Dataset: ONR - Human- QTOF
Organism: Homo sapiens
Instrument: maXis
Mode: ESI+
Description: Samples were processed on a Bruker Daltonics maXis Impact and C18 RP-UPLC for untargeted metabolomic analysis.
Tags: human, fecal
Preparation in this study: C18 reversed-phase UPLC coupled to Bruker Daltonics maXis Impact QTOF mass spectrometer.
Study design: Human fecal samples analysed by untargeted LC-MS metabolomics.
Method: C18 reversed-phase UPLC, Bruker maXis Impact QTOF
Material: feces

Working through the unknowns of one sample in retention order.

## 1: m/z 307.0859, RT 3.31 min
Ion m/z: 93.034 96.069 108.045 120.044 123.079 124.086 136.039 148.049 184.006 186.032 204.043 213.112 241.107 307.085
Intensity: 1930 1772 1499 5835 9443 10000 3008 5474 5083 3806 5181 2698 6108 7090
label: [C6H5O+] - [C6H6NO+] [C7H6NO+] - [C6H10N3+] [C7H6NO2+] [C7H6N3O+] [C7H6NO3S+] [C6H8N3O2S+] [C6H10N3O3S+] [C12H13N4+ (loss of CH2O3S)] [C13H13N4O+ (loss of H2O2S)] [precursor]
Annotation?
[M+H]+ of C13H14N4O3S, probably Cc1cc(C)nc(NS(=O)(=O)c2ccc(NC=O)cc2)n1. Likely class: Benzene and substituted derivatives. Confidence 0.72.
Possible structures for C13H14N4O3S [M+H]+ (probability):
Cc1cc(C)nc(NS(=O)(=O)c2ccc(NC=O)cc2)n1 (0.72)
none of these (0.28)

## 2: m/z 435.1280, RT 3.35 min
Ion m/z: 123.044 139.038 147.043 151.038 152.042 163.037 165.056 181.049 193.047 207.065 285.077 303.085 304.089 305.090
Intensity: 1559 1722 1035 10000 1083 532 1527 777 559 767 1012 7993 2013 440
label: [C7H7O2+] [C7H7O3+] [C9H7O2+] [C8H7O3+] - - [C9H9O3+] [C9H9O4+] - [C11H11O4+] [C16H13O5+] [C16H15O6+] - -
Identity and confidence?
Likely formula C21H22O10 ([M+H]+, ion C21H23O10+). Confidence 0.86.
Possible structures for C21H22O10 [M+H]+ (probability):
OCC1OC2(Cc3c(cc(O)c4c3OC(c3ccc(O)c(O)c3)C(O)C4)O2)C(O)C1O (0.10)
Oc1ccc(C2Oc3c(c(O)cc4c3CC3(OCC(O)C(O)C3O)O4)CC2O)cc1O (0.08)
none of these (0.82)

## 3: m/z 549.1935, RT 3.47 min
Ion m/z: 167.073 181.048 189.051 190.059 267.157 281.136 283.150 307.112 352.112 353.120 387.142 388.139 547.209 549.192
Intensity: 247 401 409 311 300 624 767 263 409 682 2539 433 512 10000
label: - - [C9H10NaO3+] - - - - - - - [C19H24NaO7+] - - [precursor]
Best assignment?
Ion formula probably C25H34NaO12+. This scan alone may not settle the call. Confidence 0.74.

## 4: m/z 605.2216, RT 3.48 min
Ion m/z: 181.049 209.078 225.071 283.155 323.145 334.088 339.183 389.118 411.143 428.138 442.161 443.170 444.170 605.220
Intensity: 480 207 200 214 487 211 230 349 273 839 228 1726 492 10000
label: - [C9H14NaO4+] - [C15H23O5+] - - [C18H27O6+] [C18H22NaO8+] - - - - - [precursor]
Identity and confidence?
Likely formula C28H38O13 ([M+Na]+, ion C28H38NaO13+). This scan alone may not settle the call. Confidence 0.88.
Possible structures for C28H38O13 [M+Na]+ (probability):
Lyoniresinol 9'-glucoside, COc1cc(C2c3c(cc(OC)c(O)c3OC)CC(CO)C2COC2OC(CO)C(O)C(O)C2O)cc(OC)c1O (0.17)
5,5'-Dimethoxylariciresinol 4-O-glucoside, COc1cc(CC2COC(c3cc(OC)c(OC4OC(CO)C(O)C(O)C4O)c(OC)c3)C2CO)cc(OC)c1O (0.10)
Tortoside B (Manglieside E), COc1cc(C2OCC(Cc3cc(OC)c(OC4OC(CO)C(O)C(O)C4O)c(OC)c3)C2CO)cc(OC)c1O (0.08)
COc1cc(C2CC(CO)C(Cc3cc(OC)c(OC4OC(CO)C(O)C(O)C4O)c(OC)c3)O2)cc(OC)c1O (0.05)
none of these (0.60)

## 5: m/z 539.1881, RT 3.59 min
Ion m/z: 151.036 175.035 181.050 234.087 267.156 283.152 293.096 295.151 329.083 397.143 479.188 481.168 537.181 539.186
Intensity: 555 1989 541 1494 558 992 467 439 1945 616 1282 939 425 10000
label: [C6H8NaO3+] [C8H8NaO3+] [C9H9O4+] - [C13H24NaO4+] - - - - - - - - -
Identity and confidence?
Ion formula probably C27H32NaO10+. This scan alone may not settle the call. Confidence 0.72.

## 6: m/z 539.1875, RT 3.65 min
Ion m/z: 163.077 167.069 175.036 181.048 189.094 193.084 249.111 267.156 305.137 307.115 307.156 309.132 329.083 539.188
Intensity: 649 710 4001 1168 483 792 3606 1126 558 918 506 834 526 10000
label: [C10H11O2+] - [C8H8NaO3+] - - - - [C13H24NaO4+] - - [C17H23O5+] - - [precursor]
What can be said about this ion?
Ion formula probably C27H32NaO10+. This scan alone may not settle the call. Confidence 0.64.

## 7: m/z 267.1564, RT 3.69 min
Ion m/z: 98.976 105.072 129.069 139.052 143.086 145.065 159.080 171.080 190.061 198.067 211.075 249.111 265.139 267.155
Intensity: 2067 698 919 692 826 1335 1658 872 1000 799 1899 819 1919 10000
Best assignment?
Ion formula probably C13H24NaO4+. This scan alone may not settle the call.

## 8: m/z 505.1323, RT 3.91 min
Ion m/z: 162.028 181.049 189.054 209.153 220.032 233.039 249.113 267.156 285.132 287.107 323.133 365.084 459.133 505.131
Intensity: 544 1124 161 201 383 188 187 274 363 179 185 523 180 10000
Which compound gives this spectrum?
Ion formula probably C22H26NaO12+. Confidence 0.58.
Possible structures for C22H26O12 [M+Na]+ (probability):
4-Hydroxy-2-methoxyphenol 1-O-(6-O-syringoyl)glucoside, COc1cc(O)ccc1OC1OC(COC(=O)c2cc(OC)c(O)c(OC)c2)C(O)C(O)C1O (0.32)
COc1cc(OC2OC(COC(=O)c3cc(OC)c(O)c(OC)c3)C(O)C(O)C2O)ccc1O (0.13)
none of these (0.55)

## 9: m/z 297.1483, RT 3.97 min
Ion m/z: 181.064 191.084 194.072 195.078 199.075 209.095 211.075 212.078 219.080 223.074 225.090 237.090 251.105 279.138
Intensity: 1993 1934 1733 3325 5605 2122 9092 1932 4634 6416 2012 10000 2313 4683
label: [C13H9O+] [C15H11+] - [C14H11O+] [C13H11O2+ (loss of C6H10O)] [C15H13O+ (loss of C4H8O2)] [C14H11O2+ (loss of C5H10O)] - [C16H11O+ (loss of C3H10O2)] [C15H11O2+ (loss of C4H10O)] [C15H13O2+ (loss of C4H8O)] [C16H13O2+ (loss of C3H8O)] [C17H15O2+ (loss of C2H6O)] [C19H19O2+ (loss of H2O)]
What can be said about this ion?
Likely formula C19H20O3 ([M+H]+, ion C19H21O3+). Confidence 0.87.

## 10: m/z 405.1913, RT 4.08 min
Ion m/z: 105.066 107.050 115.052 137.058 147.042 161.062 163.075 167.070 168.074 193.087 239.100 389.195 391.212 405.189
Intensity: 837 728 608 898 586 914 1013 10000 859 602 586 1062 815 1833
label: - [C7H7O+] - [C8H9O2+] - - [C10H11O2+] [C9H11O3+] - [C11H13O3+] - - - [precursor]
Which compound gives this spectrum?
Likely formula C22H28O7 ([M+H]+, ion C22H29O7+). Confidence 0.79.

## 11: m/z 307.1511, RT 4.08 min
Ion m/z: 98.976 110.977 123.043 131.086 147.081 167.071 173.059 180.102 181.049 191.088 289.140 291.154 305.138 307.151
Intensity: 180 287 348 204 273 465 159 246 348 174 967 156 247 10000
label: - - - [C10H11+] [C10H11O+] [C9H11O3+] [C9H10NaO2+] - - - [C15H22NaO4+ (loss of H2O)] - - [precursor]
Which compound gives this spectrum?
Ion formula probably C15H24NaO5+. Confidence 0.55.

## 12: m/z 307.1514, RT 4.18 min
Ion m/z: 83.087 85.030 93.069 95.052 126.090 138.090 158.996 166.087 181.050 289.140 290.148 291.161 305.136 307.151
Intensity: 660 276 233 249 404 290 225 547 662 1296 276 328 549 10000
label: [C6H11+] [C4H5O2+] [C7H9+] - - - - - [C9H9O4+] [C15H22NaO4+ (loss of H2O)] - - - [precursor]
Which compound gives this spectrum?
Ion formula probably C15H24NaO5+. This scan alone may not settle the call. Confidence 0.70.

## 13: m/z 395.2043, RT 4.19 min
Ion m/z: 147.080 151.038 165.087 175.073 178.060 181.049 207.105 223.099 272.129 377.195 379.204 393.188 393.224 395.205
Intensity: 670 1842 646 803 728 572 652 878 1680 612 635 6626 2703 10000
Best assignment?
Composition C19H32NaO7+; not identified further. This ion alone may not settle the call.

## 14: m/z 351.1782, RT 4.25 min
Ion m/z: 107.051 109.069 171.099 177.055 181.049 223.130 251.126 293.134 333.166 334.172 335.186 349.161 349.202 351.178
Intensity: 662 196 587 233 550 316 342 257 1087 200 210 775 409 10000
label: [C7H7O+] - [C7H16NaO3+] [C10H9O3+] [C9H9O4+] [C11H20NaO3+] - [C14H22NaO5+ (loss of C3H6O)] [C17H26NaO5+ (loss of H2O)] - - - - [precursor]
Which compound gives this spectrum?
Likely formula C17H28O6 ([M+Na]+, ion C17H28NaO6+). This scan alone may not settle the call. Confidence 0.73.

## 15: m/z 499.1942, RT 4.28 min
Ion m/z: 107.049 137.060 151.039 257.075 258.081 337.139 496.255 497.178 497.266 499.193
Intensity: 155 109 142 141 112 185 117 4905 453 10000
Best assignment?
Ion formula probably C25H32NaO9+. This ion alone may not settle the call.

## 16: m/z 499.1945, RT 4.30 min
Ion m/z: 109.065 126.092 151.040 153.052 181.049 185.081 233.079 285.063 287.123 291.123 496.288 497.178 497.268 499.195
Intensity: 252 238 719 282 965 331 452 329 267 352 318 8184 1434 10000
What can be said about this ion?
Composition C25H32NaO9+; not identified further. This ion alone may not settle the call.

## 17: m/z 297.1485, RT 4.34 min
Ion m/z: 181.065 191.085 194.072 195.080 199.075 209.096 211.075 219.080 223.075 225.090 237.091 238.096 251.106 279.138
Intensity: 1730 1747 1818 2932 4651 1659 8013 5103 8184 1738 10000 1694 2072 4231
label: [C13H9O+] [C15H11+] - [C14H11O+] [C13H11O2+ (loss of C6H10O)] [C15H13O+ (loss of C4H8O2)] [C14H11O2+ (loss of C5H10O)] [C16H11O+ (loss of C3H10O2)] [C15H11O2+ (loss of C4H10O)] [C15H13O2+ (loss of C4H8O)] [C16H13O2+ (loss of C3H8O)] - [C17H15O2+ (loss of C2H6O)] [C19H19O2+ (loss of H2O)]
Which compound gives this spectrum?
Likely formula C19H20O3 ([M+H]+, ion C19H21O3+). Confidence 0.87.

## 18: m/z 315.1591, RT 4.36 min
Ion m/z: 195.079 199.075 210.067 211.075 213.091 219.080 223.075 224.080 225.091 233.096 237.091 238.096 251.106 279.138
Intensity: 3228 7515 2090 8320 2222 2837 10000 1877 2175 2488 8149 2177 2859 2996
label: [C14H11O+] [C13H11O2+] - [C14H11O2+] [C14H13O2+] [C16H11O+ (loss of C3H12O3)] - - [C15H13O2+ (loss of C4H10O2)] [C17H13O+ (loss of C2H10O3)] [C16H13O2+ (loss of C3H10O2)] - [C17H15O2+ (loss of C2H8O2)] [C19H19O2+ (loss of 2 H2O)]
Best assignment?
Likely formula C19H22O4 ([M+H]+, ion C19H23O4+). Confidence 0.87.
Possible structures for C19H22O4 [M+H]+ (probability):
Oc1ccc2cc1-c1cc(ccc1O)CCC(O)CC(O)CC2 (0.35)
none of these (0.65)

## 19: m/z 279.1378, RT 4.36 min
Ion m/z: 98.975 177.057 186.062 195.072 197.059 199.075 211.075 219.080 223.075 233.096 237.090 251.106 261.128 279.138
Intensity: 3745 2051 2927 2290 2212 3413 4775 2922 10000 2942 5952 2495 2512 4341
label: - - - - [C13H9O2+ (loss of C6H10)] [C13H11O2+ (loss of C6H8)] [C14H11O2+ (loss of C5H8)] [C16H11O+ (loss of C3H8O)] [C15H11O2+ (loss of C4H8)] [C17H13O+ (loss of C2H6O)] [C16H13O2+ (loss of C3H6)] [C17H15O2+ (loss of C2H4)] [C19H17O+ (loss of H2O)] [precursor]
Best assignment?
Likely formula C19H18O2 ([M+H]+, ion C19H19O2+). Confidence 0.79.

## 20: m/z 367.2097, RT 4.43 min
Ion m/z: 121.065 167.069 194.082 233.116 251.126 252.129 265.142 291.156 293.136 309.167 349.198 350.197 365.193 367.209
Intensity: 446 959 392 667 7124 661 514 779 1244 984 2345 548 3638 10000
label: [C8H9O+] [C9H11O3+] - [C14H17O3+] [C14H19O4+] - [C15H21O4+] [C17H23O4+ (loss of C3H8O2)] [C16H21O5+ (loss of C4H10O)] [C17H25O5+ (loss of C3H6O)] [C20H29O5+ (loss of H2O)] - - [precursor]
Identity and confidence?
Ion formula probably C20H31O6+. Confidence 0.64.

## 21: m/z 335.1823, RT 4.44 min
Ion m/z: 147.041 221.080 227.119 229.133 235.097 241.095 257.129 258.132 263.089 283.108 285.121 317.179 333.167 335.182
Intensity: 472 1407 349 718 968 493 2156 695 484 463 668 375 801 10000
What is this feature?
Ion formula probably C17H28NaO5+. This scan alone may not settle the call.

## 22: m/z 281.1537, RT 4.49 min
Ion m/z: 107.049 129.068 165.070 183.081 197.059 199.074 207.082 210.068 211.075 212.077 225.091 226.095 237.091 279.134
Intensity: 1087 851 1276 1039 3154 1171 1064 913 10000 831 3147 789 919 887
label: [C7H7O+] [C10H9+] [C13H9+] [C13H11O+ (loss of C6H10O)] [C13H9O2+ (loss of C6H12)] [C13H11O2+ (loss of C6H10)] [C15H11O+ (loss of C4H10O)] - [C14H11O2+ (loss of C5H10)] - [C15H13O2+ (loss of C4H8)] - [C16H13O2+ (loss of C3H8)] -
Best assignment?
Likely formula C19H20O2 ([M+H]+, ion C19H21O2+). Confidence 0.76.

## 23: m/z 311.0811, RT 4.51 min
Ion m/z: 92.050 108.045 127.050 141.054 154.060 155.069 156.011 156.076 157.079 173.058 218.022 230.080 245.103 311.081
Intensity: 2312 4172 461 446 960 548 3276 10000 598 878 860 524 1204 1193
label: [C6H6N+] [C6H6NO+] [C5H7N2O2+] [C7H9O3+] [C6H8N3O2+] - [C6H6NO2S+] [C6H10N3O2+] - - - - [C12H13N4O2+ (loss of H2O2S)] [precursor]
Which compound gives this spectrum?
[M+H]+ of C12H14N4O4S, probably Sulfadimethoxine, COc1cc(NS(=O)(=O)c2ccc(N)cc2)nc(OC)n1. Likely class: Benzene and substituted derivatives. Confidence 0.79.
Possible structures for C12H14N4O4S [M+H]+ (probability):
Sulfadimethoxine, COc1cc(NS(=O)(=O)c2ccc(N)cc2)nc(OC)n1 (0.79)
sulphamoprine, COc1cc(OC)nc(NS(=O)(=O)c2ccc(N)cc2)n1 (0.09)
Sulfadoxine, COc1ncnc(NS(=O)(=O)c2ccc(N)cc2)c1OC (0.05)
none of these (0.07)

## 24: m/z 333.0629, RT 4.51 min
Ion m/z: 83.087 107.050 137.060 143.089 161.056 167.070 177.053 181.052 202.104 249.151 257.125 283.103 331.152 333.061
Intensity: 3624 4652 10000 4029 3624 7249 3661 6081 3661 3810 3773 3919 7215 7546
label: [C6H11+] [C7H7O+] [C8H9O2+] - - [C9H11O3+] [C8H10NaO3+] - - - - - - [precursor]
What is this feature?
[M+Na]+ of C12H14N4O4S, probably Sulfadimethoxine, COc1cc(NS(=O)(=O)c2ccc(N)cc2)nc(OC)n1. Likely class: Benzene and substituted derivatives. This ion alone may not settle the call. Confidence 0.74.

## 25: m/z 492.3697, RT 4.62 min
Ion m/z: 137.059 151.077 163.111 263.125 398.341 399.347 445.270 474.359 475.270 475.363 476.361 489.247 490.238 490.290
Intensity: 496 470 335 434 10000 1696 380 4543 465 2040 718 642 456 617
label: [C8H9O2+] [C9H11O2+] - [C15H19O4+] [C27H44NO+ (loss of C2H6O4)] - - [C29H48NO4+ (loss of H2O)] - - - - - -
Identity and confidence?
Ion formula probably C29H50NO5+. Confidence 0.70.

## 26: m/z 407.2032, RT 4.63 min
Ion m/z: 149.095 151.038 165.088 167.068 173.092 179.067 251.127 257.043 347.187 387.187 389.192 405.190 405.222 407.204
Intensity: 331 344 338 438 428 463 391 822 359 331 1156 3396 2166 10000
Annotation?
Ion formula probably C20H32NaO7+. This scan alone may not settle the call.

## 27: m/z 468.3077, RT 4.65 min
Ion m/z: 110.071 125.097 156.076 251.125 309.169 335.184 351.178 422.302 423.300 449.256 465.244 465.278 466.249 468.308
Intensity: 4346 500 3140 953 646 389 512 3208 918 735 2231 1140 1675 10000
label: [C5H8N3+] [C8H13O+] [C6H10N3O2+] - [C17H25O5+] [C19H27O5+] [C19H27O6+] [C23H40N3O4+ (loss of CH2O2)] - - - - - [precursor]
Best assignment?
Ion formula probably C24H42N3O6+. Confidence 0.59.
Possible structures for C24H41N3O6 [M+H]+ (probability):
CCCCCCCCC1OOC(CCCCCCCC(=O)NC(Cc2cnc[nH]2)C(=O)O)O1 (in silico) (0.11)
none of these (0.89)

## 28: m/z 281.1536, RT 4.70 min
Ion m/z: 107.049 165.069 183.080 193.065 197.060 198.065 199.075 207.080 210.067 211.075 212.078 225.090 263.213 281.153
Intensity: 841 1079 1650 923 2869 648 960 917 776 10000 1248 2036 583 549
label: [C7H7O+] [C13H9+] [C13H11O+ (loss of C6H10O)] [C14H9O+ (loss of C5H12O)] [C13H9O2+ (loss of C6H12)] - [C13H11O2+ (loss of C6H10)] [C15H11O+ (loss of C4H10O)] - [C14H11O2+ (loss of C5H10)] - [C15H13O2+ (loss of C4H8)] - [precursor]
Annotation?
Ion formula probably C19H21O2+. This scan alone may not settle the call. Confidence 0.84.

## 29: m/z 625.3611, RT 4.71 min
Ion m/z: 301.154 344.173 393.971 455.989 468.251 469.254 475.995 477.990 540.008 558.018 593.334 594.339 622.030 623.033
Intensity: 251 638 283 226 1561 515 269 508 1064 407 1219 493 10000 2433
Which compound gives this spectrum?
Composition C34H49N4O7+; not identified further. This scan alone may not settle the call. Much of the strong signal is not assigned to this ion.
